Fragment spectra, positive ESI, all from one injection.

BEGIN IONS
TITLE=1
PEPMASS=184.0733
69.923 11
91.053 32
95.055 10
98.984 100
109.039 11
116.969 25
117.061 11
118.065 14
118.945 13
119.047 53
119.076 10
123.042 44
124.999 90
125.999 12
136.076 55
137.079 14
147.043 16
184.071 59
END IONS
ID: Losses from the precursor: C3H9N to 124.999. By mass alone: 136.076 C8H10NO+, 118.065 C8H8N+. Observed at 0.3 min.

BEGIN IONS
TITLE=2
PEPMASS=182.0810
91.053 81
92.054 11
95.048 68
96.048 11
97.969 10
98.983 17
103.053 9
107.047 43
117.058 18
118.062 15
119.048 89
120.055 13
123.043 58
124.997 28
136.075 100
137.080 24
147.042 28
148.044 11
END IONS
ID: [M+H]+ of C9H11NO3, probably Tyrosine, NC(Cc1ccc(O)cc1)C(=O)O. Likely class: Carboxylic acids and derivatives. A better scan would help confirm this. Observed at 0.4 min.
Peak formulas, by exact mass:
91.053 = C7H7+ benzyl/tropylium
103.053 = C8H7+ loss of CH5NO3
119.048 = C8H7O+ loss of CH5NO2
123.043 = C7H7O2+ loss of C2H5NO
136.075 = C8H10NO+ tyrosine immonium
147.042 = C9H7O2+ loss of H2O + NH3
Chance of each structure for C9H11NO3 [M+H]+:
Tyrosine, NC(Cc1ccc(O)cc1)C(=O)O 85%
something else 15%

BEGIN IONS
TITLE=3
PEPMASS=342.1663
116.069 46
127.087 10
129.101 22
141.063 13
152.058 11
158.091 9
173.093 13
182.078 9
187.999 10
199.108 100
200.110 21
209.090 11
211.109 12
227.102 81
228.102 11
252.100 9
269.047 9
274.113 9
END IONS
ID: C15H24N3O6+; most likely C15H23N3O6 as [M+H]+. No structure assigned. A better scan would help confirm this. Observed at 0.5 min.
Peak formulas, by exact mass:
116.069 = C5H10NO2+
127.087 = C6H11N2O+
129.101 = C6H13N2O+
152.058 = C7H8N2O2+•
158.091 = C6H12N3O2+ loss of C9H12O4
199.108 = C9H15N2O3+ loss of C6H9NO3
211.109 = C13H13N3+•
227.102 = C10H15N2O4+ loss of C5H9NO2
Chance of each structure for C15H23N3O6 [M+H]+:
Pro-Glu-Pro, O=C(O)CCC(NC(=O)C1CCCN1)C(=O)N1CCCC1C(=O)O 16%
something else 84%

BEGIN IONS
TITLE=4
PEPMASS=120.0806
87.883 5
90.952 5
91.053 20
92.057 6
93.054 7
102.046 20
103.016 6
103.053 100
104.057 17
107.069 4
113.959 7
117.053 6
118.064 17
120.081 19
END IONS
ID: Composition C8H10N+; not identified further. A better scan would help confirm this. Observed at 0.5 min.
Peak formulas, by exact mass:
91.053 = C7H7+ loss of CH3N
102.046 = C8H6+•
103.053 = C8H7+ loss of NH3
120.081 = C8H10N+ (precursor)

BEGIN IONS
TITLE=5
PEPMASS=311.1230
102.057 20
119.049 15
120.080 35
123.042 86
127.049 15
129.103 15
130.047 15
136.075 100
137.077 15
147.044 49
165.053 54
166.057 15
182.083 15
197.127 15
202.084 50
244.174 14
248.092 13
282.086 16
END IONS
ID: [M+H]+ of C14H18N2O6; probably Glutamyltyrosine, NC(CCC(=O)NC(Cc1ccc(O)cc1)C(=O)O)C(=O)O or a near isomer. Likely class: Carboxylic acids and derivatives. Observed at 0.6 min.
Peak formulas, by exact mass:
119.049 = C8H7O+ loss of C6H12N2O5
120.080 = C8H10N+ loss of C6H9NO6
127.049 = C5H7N2O2+ loss of C9H12O4
136.075 = C8H10NO+ loss of C6H9NO5
147.044 = C9H7O2+ loss of C5H12N2O4
165.053 = C9H9O3+ loss of C5H10N2O3
182.083 = C12H10N2+•
197.127 = C10H17N2O2+ loss of C4H2O4
202.084 = C12H12NO2+ loss of C2H7NO4
248.092 = C13H14NO4+ loss of CH5NO2
Chance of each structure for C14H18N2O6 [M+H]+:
Glutamyltyrosine, NC(CCC(=O)NC(Cc1ccc(O)cc1)C(=O)O)C(=O)O 47%
alpha-Glutamyl-Tyrosine, NC(CCC(=O)O)C(=O)NC(Cc1ccc(O)cc1)C(=O)O 13%
tyrosylglutamic acid, NC(Cc1ccc(O)cc1)C(=O)NC(CCC(=O)O)C(=O)O 4%
something else 36%

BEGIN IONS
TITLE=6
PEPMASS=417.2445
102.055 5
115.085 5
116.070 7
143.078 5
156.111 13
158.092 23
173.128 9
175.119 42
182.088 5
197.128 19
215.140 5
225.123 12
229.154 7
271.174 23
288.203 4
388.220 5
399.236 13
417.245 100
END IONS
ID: Ion formula probably C17H33N6O6+. Observed at 0.8 min.
Peak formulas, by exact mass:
102.055 = C4H8NO2+
116.070 = C5H10NO2+
158.092 = C6H12N3O2+
173.128 = C8H17N2O2+
175.119 = C6H15N4O2+
197.128 = C10H17N2O2+
215.140 = C13H17N3+•
225.123 = C11H17N2O3+ loss of C6H16N4O3
229.154 = C11H21N2O3+ loss of C6H12N4O3
271.174 = C12H23N4O3+ loss of C5H10N2O3
417.245 = C17H33N6O6+ (precursor)
Chance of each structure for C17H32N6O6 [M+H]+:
glutamylisoleucylarginine, CCC(C)C(NC(=O)C(N)CCC(=O)O)C(=O)NC(CCCN=C(N)N)C(=O)O 23%
CC(C)CC(NC(=O)CCC(N)C(=O)O)C(=O)NC(CCCN=C(N)N)C(=O)O 12%
glutamylleucylarginine, CC(C)CC(NC(=O)C(N)CCC(=O)O)C(=O)NC(CCCN=C(N)N)C(=O)O 4%
something else 61%

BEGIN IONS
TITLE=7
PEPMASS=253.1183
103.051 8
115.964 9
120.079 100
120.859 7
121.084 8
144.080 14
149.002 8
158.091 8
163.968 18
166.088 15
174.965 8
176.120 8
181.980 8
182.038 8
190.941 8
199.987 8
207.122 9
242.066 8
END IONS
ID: Composition C12H17N2O4+; not identified further. A better scan would help confirm this. Observed at 0.9 min.

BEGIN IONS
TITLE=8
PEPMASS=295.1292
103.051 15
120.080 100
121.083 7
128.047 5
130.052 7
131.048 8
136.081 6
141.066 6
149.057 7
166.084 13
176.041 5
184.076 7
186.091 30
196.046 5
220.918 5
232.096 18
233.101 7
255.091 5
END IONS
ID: [M+H]+ of C14H18N2O5; best candidate, uncertain: Glutamylphenylalanine, NC(CCC(=O)NC(Cc1ccccc1)C(=O)O)C(=O)O. Likely class: Carboxylic acids and derivatives. Observed at 1.5 min.
Peak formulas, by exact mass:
120.080 = C8H10N+ loss of C6H9NO5
131.048 = C9H7O+ loss of C5H12N2O4
141.066 = C6H9N2O2+ loss of C8H10O3
186.091 = C12H12NO+ loss of C2H7NO4
232.096 = C13H14NO3+ loss of CH5NO2
Chance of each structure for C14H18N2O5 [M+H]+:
Glutamylphenylalanine, NC(CCC(=O)NC(Cc1ccccc1)C(=O)O)C(=O)O 58%
something else 42%

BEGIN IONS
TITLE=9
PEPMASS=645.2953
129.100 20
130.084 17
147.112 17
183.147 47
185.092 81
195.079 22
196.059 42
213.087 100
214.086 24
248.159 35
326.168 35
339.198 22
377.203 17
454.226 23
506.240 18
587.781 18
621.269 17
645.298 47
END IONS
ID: By mass alone: 147.112 C6H15N2O2+. Observed at 1.6 min.

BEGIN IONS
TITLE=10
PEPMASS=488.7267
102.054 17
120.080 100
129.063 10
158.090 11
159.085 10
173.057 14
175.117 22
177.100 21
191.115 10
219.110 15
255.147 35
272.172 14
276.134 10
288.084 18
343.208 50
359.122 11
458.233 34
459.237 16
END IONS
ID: By mass alone: 120.080 C8H10N+, 102.054 C4H8NO2+. Observed at 2.5 min.

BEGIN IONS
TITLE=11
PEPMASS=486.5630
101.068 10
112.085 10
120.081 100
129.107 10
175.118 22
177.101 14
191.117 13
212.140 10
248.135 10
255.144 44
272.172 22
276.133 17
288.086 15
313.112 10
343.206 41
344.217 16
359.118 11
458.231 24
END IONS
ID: By mass alone: 120.081 C8H10N+. Observed at 2.5 min.

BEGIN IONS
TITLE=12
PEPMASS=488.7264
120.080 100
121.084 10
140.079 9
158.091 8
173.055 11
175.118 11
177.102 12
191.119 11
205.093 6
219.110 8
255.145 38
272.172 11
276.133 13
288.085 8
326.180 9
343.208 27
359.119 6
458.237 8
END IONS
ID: By mass alone: 158.091 C6H12N3O2+, 120.080 C8H10N+. Observed at 2.6 min.

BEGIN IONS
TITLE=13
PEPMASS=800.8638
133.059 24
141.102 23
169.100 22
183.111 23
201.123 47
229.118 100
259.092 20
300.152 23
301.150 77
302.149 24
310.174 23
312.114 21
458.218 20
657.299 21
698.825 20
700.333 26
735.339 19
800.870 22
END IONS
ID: By mass alone: 169.100 C13H13+, 141.102 C7H13N2O+. Observed at 2.7 min.

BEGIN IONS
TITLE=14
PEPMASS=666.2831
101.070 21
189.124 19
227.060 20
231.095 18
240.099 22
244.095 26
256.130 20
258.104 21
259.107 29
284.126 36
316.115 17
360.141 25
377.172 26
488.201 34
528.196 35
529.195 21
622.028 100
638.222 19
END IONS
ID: By mass alone: 101.070 C4H9N2O+. Observed at 2.7 min.

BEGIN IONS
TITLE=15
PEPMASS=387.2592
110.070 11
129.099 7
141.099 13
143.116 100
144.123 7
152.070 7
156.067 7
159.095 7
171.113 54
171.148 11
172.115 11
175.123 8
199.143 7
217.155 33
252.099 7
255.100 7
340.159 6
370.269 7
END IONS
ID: Ion formula probably C18H35N4O5+. Observed at 2.8 min.

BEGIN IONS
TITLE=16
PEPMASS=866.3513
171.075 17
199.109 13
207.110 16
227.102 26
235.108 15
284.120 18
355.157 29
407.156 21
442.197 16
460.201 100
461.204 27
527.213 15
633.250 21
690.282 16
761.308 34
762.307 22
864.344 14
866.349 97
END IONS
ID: Ion formula probably C36H52N9O16+. Observed at 2.8 min.
Peak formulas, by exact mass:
171.075 = C7H11N2O3+
199.109 = C12H13N3+•
207.110 = C9H13N5O+•
235.108 = C12H15N2O3+
761.308 = C33H45N8O13+ loss of C3H7NO3
762.307 = C34H46N6O14+•
Chance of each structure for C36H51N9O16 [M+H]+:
CC(NC(=O)CNC(=O)C(CCC(=O)O)NC(=O)C1CCCN1C(=O)C(CC(=O)O)NC(=O)CNC(=O)C(C)NC(=O)C(N)Cc1ccc(O)cc1)C(=O)NC(CO)C(=O)O (in silico) 12%
something else 88%

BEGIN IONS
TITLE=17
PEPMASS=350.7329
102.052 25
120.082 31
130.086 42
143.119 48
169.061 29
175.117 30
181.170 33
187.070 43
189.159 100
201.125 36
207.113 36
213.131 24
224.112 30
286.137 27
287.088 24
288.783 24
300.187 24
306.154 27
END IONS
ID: By mass alone: 130.086 C6H12NO2+. Observed at 2.9 min.

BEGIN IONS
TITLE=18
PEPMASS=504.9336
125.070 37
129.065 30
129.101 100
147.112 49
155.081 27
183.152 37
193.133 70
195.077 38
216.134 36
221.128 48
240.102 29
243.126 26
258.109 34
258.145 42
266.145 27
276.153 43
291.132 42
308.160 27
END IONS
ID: By mass alone: 129.065 C5H9N2O2+, 125.070 C6H9N2O+. Observed at 3.0 min.

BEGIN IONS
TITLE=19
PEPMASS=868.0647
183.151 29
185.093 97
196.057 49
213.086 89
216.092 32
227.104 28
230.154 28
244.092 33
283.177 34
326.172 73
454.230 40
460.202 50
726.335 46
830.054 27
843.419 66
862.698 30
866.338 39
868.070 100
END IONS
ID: Unknown. Observed at 3.1 min.

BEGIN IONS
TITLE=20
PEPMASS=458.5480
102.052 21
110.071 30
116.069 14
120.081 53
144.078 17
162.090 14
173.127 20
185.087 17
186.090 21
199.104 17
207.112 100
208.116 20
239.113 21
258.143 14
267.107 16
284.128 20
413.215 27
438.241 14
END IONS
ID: By mass alone: 120.081 C8H10N+, 116.069 C5H10NO2+, 110.071 C5H8N3+. Observed at 3.1 min.

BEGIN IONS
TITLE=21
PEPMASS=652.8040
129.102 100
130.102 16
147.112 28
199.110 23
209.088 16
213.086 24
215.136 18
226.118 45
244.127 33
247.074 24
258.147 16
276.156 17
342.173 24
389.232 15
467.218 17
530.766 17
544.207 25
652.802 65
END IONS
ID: By mass alone: 147.112 C6H15N2O2+, 129.102 C6H13N2O+. Observed at 3.3 min.

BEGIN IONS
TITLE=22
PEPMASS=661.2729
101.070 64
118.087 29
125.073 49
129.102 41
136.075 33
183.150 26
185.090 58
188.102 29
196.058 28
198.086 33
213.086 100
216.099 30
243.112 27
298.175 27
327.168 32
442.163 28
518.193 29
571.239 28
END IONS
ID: By mass alone: 136.075 C8H10NO+, 129.102 C6H13N2O+, 118.087 C5H12NO2+, 101.070 C4H9N2O+. Observed at 3.3 min.

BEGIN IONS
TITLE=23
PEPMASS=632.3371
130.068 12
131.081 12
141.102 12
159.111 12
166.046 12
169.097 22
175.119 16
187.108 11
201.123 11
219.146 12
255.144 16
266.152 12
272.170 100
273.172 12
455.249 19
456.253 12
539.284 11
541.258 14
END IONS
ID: By mass alone: 141.102 C7H13N2O+, 131.081 C5H11N2O2+. Observed at 3.5 min.

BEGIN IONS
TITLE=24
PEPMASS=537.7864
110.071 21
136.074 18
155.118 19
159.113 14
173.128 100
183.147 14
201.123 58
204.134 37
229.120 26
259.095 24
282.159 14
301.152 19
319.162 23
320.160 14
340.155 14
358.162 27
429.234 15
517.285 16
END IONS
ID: No annotation. Observed at 3.5 min.

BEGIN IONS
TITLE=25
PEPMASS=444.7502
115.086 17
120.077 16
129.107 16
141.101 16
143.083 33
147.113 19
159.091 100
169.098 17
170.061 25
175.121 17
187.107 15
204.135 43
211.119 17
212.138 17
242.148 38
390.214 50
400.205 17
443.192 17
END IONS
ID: By mass alone: 159.091 C10H11N2+, 115.086 C5H11N2O+. Observed at 3.8 min.

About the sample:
Organism: Mus musculus
MS platform: maXis
Preparation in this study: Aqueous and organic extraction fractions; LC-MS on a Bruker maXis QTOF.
Sample: extract: aqueous
Study: Mouse dataset
Accession: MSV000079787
